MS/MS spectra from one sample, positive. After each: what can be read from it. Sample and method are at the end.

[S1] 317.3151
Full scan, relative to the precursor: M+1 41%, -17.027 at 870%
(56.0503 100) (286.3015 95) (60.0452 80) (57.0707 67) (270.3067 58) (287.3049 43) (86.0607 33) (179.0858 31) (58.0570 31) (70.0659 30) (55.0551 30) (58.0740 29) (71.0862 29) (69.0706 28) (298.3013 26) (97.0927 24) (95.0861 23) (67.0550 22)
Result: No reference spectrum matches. Formula: undetermined. By mass alone: 95.0861 C7H11+, 86.0607 C4H8NO+, 71.0862 C5H11+, 70.0659 C4H8N+, 69.0706 C5H9+, 67.0550 C5H7+. Possible markers: 70.0659 (proline immonium). Retention 8.4 min. CE 55.

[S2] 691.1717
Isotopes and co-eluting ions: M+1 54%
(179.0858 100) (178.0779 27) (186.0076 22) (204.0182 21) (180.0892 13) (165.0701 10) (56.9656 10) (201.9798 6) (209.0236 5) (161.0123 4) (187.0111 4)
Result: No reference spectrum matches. Formula: undetermined. Retention 8.4 min. CE 55.

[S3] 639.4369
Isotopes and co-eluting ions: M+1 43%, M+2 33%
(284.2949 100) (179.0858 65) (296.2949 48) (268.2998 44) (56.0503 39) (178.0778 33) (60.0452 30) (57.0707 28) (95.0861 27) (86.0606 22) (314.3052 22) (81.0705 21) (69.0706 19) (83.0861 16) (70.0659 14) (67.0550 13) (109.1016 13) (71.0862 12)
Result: Tentative composition C38H59N2O6+. Confidence 0.65. Retention 8.4 min. CE 55.
Peak assignments: 179.0858 C14H11+ | 178.0778 C14H10+• | 109.1016 C8H13+ | 95.0861 C7H11+ | 86.0606 C4H8NO+ | 83.0861 C6H11+ | 81.0705 C6H9+ | 71.0862 C5H11+ | 70.0659 C4H8N+ | 69.0706 C5H9+ | 67.0550 C5H7+ | 60.0452 C2H6NO+ | 57.0707 C4H9+ | 56.0503 C3H6N+

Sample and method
Sample origin: Bacteroides fragilis
Instrument: Thermo Q-Exactive HF
Run details: time: 24 h; method: Fmoc-derivatization-LC-HRMS; material: microbial cells; treatment: 13C-labelled inulin tracer; strain: ATCC 25285
Dataset: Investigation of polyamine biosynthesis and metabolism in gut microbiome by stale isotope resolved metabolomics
